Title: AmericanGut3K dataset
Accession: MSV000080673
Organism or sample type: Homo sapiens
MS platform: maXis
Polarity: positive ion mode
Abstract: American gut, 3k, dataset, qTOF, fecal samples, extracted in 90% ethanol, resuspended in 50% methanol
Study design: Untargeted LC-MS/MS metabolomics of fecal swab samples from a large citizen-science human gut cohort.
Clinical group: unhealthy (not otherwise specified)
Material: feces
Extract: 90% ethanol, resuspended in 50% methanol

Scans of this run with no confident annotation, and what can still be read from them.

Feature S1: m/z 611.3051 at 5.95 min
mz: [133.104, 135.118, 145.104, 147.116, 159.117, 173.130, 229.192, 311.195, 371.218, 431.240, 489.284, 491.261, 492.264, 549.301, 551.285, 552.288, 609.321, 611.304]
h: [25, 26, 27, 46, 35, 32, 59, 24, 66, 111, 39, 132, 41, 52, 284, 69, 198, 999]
assignment: [null, null, null, "C11H15+", null, null, null, "C19H28NaO2+", "C21H32NaO4+", "C23H36NaO6+", "C28H41O7+", null, null, "C28H46NaO9+ (loss of CH2O3)", "C29H43O10+ (loss of H5NaO2)", null, null, "precursor"]
-> Best ion formula, uncertain: C29H48NaO12+. A better scan would help confirm this.

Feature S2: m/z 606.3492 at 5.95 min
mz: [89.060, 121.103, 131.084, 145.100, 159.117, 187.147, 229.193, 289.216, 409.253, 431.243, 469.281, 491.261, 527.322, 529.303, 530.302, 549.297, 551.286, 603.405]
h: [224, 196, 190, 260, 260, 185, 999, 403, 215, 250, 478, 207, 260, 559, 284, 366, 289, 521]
assignment: ["C4H9O2+", null, "C10H11+", "C11H13+", null, "C14H19+", "C17H25+", "C19H29O2+", "C23H37O6+", null, "C28H39NO5+•", "C27H39O8+", null, null, null, null, null, null]
-> Best ion formula, uncertain: C29H52NO12+. Another ion of the same compound would help confirm this.

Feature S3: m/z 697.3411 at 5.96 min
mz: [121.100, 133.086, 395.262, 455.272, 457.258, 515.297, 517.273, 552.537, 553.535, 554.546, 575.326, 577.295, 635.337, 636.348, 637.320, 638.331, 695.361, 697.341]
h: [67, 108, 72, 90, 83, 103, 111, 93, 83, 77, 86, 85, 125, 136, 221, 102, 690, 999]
assignment: ["C9H13+", "C6H13O3+", "C19H39O8+", "C26H40NaO5+", null, null, "C27H42NaO8+", null, null, null, "C25H51O14+", null, "C32H52NaO11+ (loss of CH2O3)", "C32H53NaO11+•", "C33H49O12+ (loss of H5NaO2)", null, null, "precursor"]
-> Best ion formula, uncertain: C33H54NaO14+. A better scan would help confirm this.

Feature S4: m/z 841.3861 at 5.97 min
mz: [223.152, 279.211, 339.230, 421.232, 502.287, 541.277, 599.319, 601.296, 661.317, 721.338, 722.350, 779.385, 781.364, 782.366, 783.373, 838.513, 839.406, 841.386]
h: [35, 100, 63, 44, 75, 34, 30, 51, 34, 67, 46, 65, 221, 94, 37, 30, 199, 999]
assignment: [null, "C10H27N6O3+", null, null, null, null, null, null, null, null, null, "C40H52N8NaO7+ (loss of CH2O3)", null, null, null, null, null, "precursor"]
-> Best ion formula, uncertain: C41H54N8NaO10+. A better scan would help confirm this.

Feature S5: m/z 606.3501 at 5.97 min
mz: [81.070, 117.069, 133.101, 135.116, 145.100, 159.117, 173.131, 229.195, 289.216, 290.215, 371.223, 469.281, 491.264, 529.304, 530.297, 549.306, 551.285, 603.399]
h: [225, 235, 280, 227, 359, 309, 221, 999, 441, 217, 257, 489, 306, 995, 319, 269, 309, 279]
assignment: ["C6H9+", "C9H9+", "C10H13+", "C10H15+", "C11H13+", null, "C13H17+", "C17H25+", "C19H29O2+", null, null, "C28H39NO5+•", "C27H39O8+", null, null, null, null, null]
-> Best ion formula, uncertain: C29H52NO12+. A better scan would help confirm this.

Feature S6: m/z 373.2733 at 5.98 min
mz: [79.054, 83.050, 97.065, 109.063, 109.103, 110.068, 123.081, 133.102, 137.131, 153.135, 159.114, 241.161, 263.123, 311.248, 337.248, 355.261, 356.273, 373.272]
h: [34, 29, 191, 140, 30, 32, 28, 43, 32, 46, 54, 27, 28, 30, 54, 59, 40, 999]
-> Composition C24H37O3+; not identified further.

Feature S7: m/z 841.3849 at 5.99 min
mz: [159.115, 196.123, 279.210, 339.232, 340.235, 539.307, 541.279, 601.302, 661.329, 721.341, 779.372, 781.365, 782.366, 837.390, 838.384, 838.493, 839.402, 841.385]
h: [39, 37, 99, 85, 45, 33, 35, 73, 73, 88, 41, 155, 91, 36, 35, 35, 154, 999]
assignment: [null, "C15H16+•", "C21H27+", null, null, null, null, null, null, null, null, null, null, null, null, null, null, "precursor"]
-> Best ion formula, uncertain: C41H54N8NaO10+. A better scan would help confirm this.

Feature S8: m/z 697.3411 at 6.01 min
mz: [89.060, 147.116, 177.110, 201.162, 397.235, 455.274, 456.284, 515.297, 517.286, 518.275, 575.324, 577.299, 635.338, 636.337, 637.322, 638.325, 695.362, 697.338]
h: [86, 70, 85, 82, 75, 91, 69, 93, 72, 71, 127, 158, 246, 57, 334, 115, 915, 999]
assignment: ["C4H9O2+", "C11H15+", "C8H17O4+", "C15H21+", "C23H34NaO4+", "C26H40NaO5+", null, null, null, null, "C25H51O14+", "C31H45O10+", "C32H52NaO11+ (loss of CH2O3)", null, "C33H49O12+ (loss of H5NaO2)", null, null, "precursor"]
-> Best ion formula, uncertain: C33H54NaO14+. A better scan would help confirm this.
